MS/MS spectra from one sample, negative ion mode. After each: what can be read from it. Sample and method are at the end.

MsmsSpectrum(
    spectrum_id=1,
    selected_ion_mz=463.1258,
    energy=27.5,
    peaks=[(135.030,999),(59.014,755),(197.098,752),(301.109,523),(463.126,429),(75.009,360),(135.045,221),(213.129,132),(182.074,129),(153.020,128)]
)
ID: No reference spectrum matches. Formula candidates: C22H23O11-, score 0.55; C23H19N4O7-, score 0.40. Top candidate: [M-H]- of C22H24O11. Under C22H23O11-: fragment formulas: 301.109 C17H17O5-, 213.129 C15H17O-, 197.098 C14H13O-, 153.020 C7H5O4-, 135.045 C8H7O2-, 135.030 C4H7O5-, 75.009 C2H3O3-, 59.014 C2H3O2-.

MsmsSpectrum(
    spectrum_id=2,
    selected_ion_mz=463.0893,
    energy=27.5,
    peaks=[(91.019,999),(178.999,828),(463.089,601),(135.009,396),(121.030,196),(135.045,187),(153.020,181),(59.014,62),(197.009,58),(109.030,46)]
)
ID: Tentative composition C21H19O12-. Estimated probability 0.51.
Peak assignments: m/z 463.089 C21H19O12- precursor; m/z 197.009 C8H5O6-; m/z 153.020 C7H5O4-; m/z 135.045 C8H7O2-; m/z 121.030 C7H5O2-; m/z 109.030 C6H5O2-; m/z 59.014 C2H3O2-

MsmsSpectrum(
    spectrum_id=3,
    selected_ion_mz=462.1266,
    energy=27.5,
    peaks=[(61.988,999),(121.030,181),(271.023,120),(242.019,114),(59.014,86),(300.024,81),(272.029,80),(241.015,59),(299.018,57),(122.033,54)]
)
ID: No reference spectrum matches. No confident formula. Fragments with one fitting formula: 59.014 C2H3O2-.

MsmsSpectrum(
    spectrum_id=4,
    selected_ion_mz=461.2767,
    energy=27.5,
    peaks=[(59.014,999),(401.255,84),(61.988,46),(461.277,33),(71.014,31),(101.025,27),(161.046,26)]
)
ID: Tentative composition C23H41O9-. Estimated probability 0.83.
Peak assignments: m/z 461.277 C23H41O9- precursor; m/z 401.255 C21H37O7- loss of C2H4O2; m/z 59.014 C2H3O2-

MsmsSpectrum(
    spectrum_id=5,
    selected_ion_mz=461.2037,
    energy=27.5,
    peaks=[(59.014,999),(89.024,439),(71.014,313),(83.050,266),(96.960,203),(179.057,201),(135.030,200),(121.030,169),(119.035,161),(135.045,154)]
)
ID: Tentative composition C21H33O11-. Estimated probability 0.63.
Peak assignments: m/z 179.057 C6H11O6-; m/z 135.045 C8H7O2-; m/z 135.030 C4H7O5-; m/z 121.030 C7H5O2-; m/z 119.035 C4H7O4-; m/z 89.024 C3H5O3-; m/z 83.050 C5H7O-; m/z 71.014 C3H3O2-; m/z 59.014 C2H3O2-

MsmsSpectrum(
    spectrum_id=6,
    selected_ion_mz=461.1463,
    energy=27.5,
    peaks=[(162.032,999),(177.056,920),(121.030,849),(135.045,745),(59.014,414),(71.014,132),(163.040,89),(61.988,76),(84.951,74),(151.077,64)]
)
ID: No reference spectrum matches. Formula candidates: C23H25O10-, score 0.67; C24H21N4O6-, score 0.32. Top candidate: [M-H]- of C23H26O10. Under C23H25O10-: assigned ions: 177.056 C10H9O3-, 163.040 C9H7O3-, 151.077 C9H11O2-, 135.045 C8H7O2-, 121.030 C7H5O2-, 71.014 C3H3O2-, 59.014 C2H3O2-.

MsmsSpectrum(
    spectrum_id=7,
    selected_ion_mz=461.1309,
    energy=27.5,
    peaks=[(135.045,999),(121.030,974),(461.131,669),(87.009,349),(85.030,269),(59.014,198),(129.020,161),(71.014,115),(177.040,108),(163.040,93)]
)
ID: Tentative composition C19H25O13-. Estimated probability 0.53.
Possible structures for C19H26O13 [M-H]- (probability): O=C(OOCC1OC(OC2(CO)OC(CO)C(O)C2O)C(O)C(O)C1O)c1ccccc1, p=13%; O=C(OC1(O)C(CO)OC(OC2(CO)OC(CO)C(O)C2O)C(O)C1O)c1ccccc1, p=5%; none of these, p=82%
Peak assignments: m/z 461.131 C19H25O13- precursor; m/z 177.040 C6H9O6-; m/z 163.040 C9H7O3-; m/z 135.045 C8H7O2-; m/z 129.020 C5H5O4-; m/z 121.030 C7H5O2-; m/z 87.009 C3H3O3-; m/z 85.030 C4H5O2-; m/z 71.014 C3H3O2-; m/z 59.014 C2H3O2-

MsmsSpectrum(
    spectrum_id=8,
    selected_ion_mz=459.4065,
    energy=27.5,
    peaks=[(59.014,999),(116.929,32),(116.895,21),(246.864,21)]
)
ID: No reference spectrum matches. Formula candidates: C27H55O5-, score 0.24. Fragments with one fitting formula: 59.014 C2H3O2-.

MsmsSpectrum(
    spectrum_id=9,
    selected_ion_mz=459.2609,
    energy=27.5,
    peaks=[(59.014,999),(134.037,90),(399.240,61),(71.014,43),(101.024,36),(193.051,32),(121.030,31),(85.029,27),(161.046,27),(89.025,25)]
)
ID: Ion C23H39O9-, likely [M-H]- of C23H40O9; structure open. Estimated probability 0.73.
Peak assignments: m/z 399.240 C21H35O7- loss of C2H4O2; m/z 71.014 C3H3O2-; m/z 59.014 C2H3O2-

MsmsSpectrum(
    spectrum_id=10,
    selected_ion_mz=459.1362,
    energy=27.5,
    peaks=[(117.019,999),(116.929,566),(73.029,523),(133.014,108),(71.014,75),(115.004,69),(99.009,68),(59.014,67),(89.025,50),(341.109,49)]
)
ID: Tentative composition C16H27O15-. Estimated probability 0.76.
Peak assignments: m/z 341.109 C12H21O11- loss of C4H6O4; m/z 133.014 C4H5O5-; m/z 117.019 C4H5O4-; m/z 115.004 C4H3O4-; m/z 99.009 C4H3O3-; m/z 89.025 C3H5O3-; m/z 73.029 C3H5O2-; m/z 71.014 C3H3O2-; m/z 59.014 C2H3O2-

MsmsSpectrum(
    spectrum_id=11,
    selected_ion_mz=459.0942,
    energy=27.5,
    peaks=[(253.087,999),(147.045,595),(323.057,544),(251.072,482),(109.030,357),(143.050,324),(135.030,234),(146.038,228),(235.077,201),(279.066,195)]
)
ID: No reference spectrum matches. Formula candidates: C22H19O11-, score 0.54. Top candidate: [M-H]- of C22H20O11. Under C22H19O11-: fragments: 323.057 C18H11O6-, 279.066 C17H11O4-, 253.087 C16H13O3-, 251.072 C16H11O3-, 235.077 C16H11O2-, 147.045 C9H7O2-, 143.050 C10H7O-, 135.030 C4H7O5-, 109.030 C6H5O2-.

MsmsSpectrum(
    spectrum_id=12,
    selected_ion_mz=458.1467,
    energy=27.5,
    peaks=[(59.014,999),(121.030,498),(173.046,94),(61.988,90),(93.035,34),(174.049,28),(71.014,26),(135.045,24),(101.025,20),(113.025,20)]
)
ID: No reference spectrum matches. Formula candidates: C23H24NO9-, score 0.26. Fragments with one fitting formula: 59.014 C2H3O2-.

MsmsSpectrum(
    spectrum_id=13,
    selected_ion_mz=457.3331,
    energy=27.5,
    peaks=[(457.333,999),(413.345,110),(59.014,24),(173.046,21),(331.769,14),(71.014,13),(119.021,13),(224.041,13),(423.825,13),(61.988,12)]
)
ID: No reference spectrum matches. Formula candidates: C29H45O4-, score 0.40. Neutral losses: CO2 to 413.345. Fragments with one fitting formula: 71.014 C3H3O2-, 59.014 C2H3O2-.

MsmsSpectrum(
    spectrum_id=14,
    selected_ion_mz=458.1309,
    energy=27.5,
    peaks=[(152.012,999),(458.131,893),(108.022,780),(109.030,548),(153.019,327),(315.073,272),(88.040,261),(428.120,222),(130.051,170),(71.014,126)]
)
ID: Reads as metal adduct ion. Estimated probability 0.53.

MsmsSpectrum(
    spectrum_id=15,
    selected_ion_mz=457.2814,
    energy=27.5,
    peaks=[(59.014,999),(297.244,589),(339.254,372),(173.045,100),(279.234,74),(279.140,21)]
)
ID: Ion C24H41O8-, likely [M+HCOO]- of C23H40O6; structure open. Estimated probability 0.71.
Possible structures for C23H40O6 [M+HCOO]- (probability): CCCCCCC(CC=CCCCCCCCC(=O)OCC(=O)CO)OC(C)=O (in silico), p=12%; none of these, p=88%
Peak assignments: m/z 339.254 C20H35O4- loss of C4H6O4; m/z 297.244 C18H33O3- loss of C6H8O5; m/z 279.234 C18H31O2- loss of C6H10O6; m/z 173.045 C7H9O5-; m/z 59.014 C2H3O2-

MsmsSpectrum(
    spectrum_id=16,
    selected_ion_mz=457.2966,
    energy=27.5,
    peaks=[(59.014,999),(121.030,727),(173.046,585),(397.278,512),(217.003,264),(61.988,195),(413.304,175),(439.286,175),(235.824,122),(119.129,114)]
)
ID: Tentative composition C28H41O5-. Estimated probability 0.74.
Peak assignments: m/z 439.286 C28H39O4- loss of H2O; m/z 173.046 C7H9O5-; m/z 121.030 C7H5O2-; m/z 59.014 C2H3O2-

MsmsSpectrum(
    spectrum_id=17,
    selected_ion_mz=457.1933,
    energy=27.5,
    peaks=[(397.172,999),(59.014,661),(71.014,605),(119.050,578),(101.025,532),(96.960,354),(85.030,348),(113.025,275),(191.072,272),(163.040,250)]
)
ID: Ion C18H33O13-, likely [M+CH3COO]- of C16H30O11; structure open. Estimated probability 0.83.
Peak assignments: m/z 397.172 C16H29O11- loss of C2H4O2; m/z 191.072 C11H11O3-; m/z 163.040 C9H7O3-; m/z 119.050 C8H7O-; m/z 113.025 C5H5O3-; m/z 101.025 C4H5O3-; m/z 85.030 C4H5O2-; m/z 71.014 C3H3O2-; m/z 59.014 C2H3O2-

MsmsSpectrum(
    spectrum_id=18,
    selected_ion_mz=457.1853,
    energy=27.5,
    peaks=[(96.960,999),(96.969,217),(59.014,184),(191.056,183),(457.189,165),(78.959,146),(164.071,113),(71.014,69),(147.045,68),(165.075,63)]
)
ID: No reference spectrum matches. Formula candidates: C19H38O6PS2-, score 0.41. Fragments with one fitting formula: 71.014 C3H3O2-, 59.014 C2H3O2-.

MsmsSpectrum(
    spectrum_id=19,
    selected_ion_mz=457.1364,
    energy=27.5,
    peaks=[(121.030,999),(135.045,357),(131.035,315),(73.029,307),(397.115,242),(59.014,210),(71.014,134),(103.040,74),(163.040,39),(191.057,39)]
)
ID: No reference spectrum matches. Formula candidates: C21H21N4O8-, score 0.57; C20H25O12-, score 0.36. Top candidate: [M-H]- of C21H22N4O8. Under C21H21N4O8-: main product ions: 397.115 C19H17N4O6-, 135.045 C8H7O2-, 131.035 C5H7O4-, 121.030 C7H5O2-, 103.040 C4H7O3-, 73.029 C3H5O2-, 71.014 C3H3O2-, 59.014 C2H3O2-. Neutral losses: C2H4O2 to 397.115.

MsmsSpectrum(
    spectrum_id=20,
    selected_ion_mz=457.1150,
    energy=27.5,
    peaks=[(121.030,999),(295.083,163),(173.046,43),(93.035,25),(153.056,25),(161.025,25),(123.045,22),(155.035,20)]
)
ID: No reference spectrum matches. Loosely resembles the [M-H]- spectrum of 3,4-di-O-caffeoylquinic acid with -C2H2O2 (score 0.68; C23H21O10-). Formula candidates: C23H21O10-, score 0.58; C24H25O5S2-, score 0.10. Top candidate: [M-H]- of C23H22O10. Under C23H21O10-: peaks explained: 295.083 C14H15O7-, 173.046 C7H9O5-, 121.030 C7H5O2-.

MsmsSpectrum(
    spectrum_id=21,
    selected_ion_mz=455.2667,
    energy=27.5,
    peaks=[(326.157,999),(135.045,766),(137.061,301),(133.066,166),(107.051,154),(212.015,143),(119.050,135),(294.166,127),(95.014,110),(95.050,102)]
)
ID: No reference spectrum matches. No confident formula. Fragments with one fitting formula: 107.051 C7H7O-, 95.050 C6H7O-, 95.014 C5H3O2-.

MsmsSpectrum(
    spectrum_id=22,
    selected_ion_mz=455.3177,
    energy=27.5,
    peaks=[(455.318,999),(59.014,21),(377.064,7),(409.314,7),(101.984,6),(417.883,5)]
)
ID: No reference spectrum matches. No confident formula. Neutral losses: CH2O2 to 409.314. Fragments with one fitting formula: 59.014 C2H3O2-.

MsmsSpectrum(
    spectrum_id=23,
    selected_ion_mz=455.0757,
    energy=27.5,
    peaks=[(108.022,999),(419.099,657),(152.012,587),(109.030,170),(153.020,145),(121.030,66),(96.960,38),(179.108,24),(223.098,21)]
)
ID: Tentative composition C20H20ClO10-. Estimated probability 0.79.
Possible structures for C20H20O10 [M+Cl]- (probability): O=C(OCC1OC(Oc2ccc(O)c(C(=O)O)c2)C(O)C(O)C1O)c1ccccc1, p=13%; none of these, p=87%
Peak assignments: m/z 419.099 C20H19O10- loss of HCl; m/z 153.020 C7H5O4-; m/z 152.012 C7H4O4-•; m/z 121.030 C7H5O2-; m/z 109.030 C6H5O2-; m/z 108.022 C6H4O2-•

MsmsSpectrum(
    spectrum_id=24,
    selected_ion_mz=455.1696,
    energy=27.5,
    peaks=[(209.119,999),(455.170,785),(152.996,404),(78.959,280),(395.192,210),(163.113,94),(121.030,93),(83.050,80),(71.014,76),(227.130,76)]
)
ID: Tentative composition C18H32O11P-. Estimated probability 0.51.
Peak assignments: m/z 455.170 C18H32O11P- precursor; m/z 227.130 C12H19O4-; m/z 209.119 C12H17O3-; m/z 163.113 C11H15O-; m/z 152.996 C3H6O5P-; m/z 121.030 C7H5O2-; m/z 83.050 C5H7O-; m/z 78.959 O3P-; m/z 71.014 C3H3O2-

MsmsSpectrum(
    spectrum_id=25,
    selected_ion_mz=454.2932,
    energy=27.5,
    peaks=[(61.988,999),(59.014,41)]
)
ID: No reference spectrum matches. Formula candidates: C21H45NO7P-, score 0.72.

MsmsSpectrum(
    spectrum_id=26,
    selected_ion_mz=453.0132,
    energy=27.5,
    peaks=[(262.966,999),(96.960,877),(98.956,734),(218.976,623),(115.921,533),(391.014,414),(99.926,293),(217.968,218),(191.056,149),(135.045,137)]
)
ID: Reads as inorganic or metal-containing ion. Estimated probability 0.80.

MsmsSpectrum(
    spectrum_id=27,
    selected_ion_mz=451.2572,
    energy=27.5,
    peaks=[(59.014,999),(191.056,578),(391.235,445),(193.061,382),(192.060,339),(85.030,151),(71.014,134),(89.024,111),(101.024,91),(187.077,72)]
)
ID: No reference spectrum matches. No confident formula. Fragments with one fitting formula: 101.024 C4H5O3-, 89.024 C3H5O3-, 85.030 C4H5O2-, 71.014 C3H3O2-, 59.014 C2H3O2-.

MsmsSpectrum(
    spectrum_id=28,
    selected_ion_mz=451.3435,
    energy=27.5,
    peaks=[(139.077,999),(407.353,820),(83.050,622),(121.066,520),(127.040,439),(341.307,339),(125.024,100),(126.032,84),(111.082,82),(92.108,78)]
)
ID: Tentative composition C27H47O5-. Estimated probability 0.51.
Peak assignments: m/z 407.353 C26H47O3- loss of CO2; m/z 341.307 C21H41O3- loss of C6H6O2; m/z 139.077 C8H11O2-; m/z 127.040 C6H7O3-; m/z 125.024 C6H5O3-; m/z 121.066 C8H9O-; m/z 111.082 C7H11O-; m/z 83.050 C5H7O-

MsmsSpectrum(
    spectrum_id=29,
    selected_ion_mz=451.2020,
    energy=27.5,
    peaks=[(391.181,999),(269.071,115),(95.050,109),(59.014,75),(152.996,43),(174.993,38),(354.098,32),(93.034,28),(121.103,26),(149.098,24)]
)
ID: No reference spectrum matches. No confident formula. Neutral losses: C2H4O2 to 391.181. Fragments with one fitting formula: 95.050 C6H7O-, 59.014 C2H3O2-.

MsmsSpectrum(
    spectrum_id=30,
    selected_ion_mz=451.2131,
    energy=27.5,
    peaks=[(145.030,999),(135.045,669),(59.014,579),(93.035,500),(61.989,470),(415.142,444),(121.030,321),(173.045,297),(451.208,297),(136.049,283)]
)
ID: Tentative composition C27H31O6-. Estimated probability 0.59.
Peak assignments: m/z 451.208 C27H31O6- precursor; m/z 173.045 C7H9O5-; m/z 145.030 C9H5O2-; m/z 135.045 C8H7O2-; m/z 121.030 C7H5O2-; m/z 93.035 C6H5O-; m/z 59.014 C2H3O2-

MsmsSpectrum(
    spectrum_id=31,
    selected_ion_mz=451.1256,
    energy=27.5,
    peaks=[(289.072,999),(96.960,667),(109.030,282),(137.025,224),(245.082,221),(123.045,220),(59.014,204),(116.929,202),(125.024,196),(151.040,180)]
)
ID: [M-H]- of C21H24O11; a weak lead is Catechin 7-O-glucopyranoside, OCC1OC(Oc2cc(O)c3c(c2)OC(c2ccc(O)c(O)c2)C(O)C3)C(O)C(O)C1O or something close to it. Class: Flavonoids. Estimated probability 0.52.
Possible structures for C21H24O11 [M-H]- (probability): Catechin 7-O-glucopyranoside, OCC1OC(Oc2cc(O)c3c(c2)OC(c2ccc(O)c(O)c2)C(O)C3)C(O)C(O)C1O, p=38%; Catechin-5-O-glucoside, OCC1OC(Oc2cc(O)cc3c2CC(O)C(c2ccc(O)c(O)c2)O3)C(O)C(O)C1O, p=14%; none of these, p=48%
Peak assignments: m/z 289.072 C15H13O6- loss of C6H10O5; m/z 245.082 C14H13O4-; m/z 151.040 C8H7O3-; m/z 137.025 C7H5O3-; m/z 125.024 C6H5O3-; m/z 123.045 C7H7O2-; m/z 109.030 C6H5O2-; m/z 59.014 C2H3O2-

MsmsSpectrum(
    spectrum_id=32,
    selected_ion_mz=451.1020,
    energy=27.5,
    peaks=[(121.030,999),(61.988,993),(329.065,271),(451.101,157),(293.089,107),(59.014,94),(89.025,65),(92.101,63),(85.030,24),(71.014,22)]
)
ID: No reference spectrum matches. No confident formula. Fragments with one fitting formula: 89.025 C3H5O3-, 59.014 C2H3O2-.

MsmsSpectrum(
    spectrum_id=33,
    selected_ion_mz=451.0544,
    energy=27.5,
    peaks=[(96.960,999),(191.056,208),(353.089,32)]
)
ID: Tentative composition C16H19O13S-. Estimated probability 0.70.
Possible structures for C16H20O13S [M-H]- (probability): O=C(CC(OS(=O)(=O)O)c1ccc(O)c(O)c1)OC1CC(O)(C(=O)O)CC(O)C1O (in silico), p=11%; none of these, p=89%
Peak assignments: m/z 191.056 C7H11O6-; m/z 96.960 HO4S-

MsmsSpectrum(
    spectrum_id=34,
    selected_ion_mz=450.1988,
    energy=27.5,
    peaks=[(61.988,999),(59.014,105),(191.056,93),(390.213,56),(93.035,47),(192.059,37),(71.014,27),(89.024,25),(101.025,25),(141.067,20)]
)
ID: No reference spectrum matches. Formula candidates: C19H32NO11-, score 0.77. Under C19H32NO11-: peaks explained: 191.056 C7H11O6-, 93.035 C6H5O-, 59.014 C2H3O2-.

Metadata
Source given for the study: Prunus persica
Instrument: Q Exactive
Project: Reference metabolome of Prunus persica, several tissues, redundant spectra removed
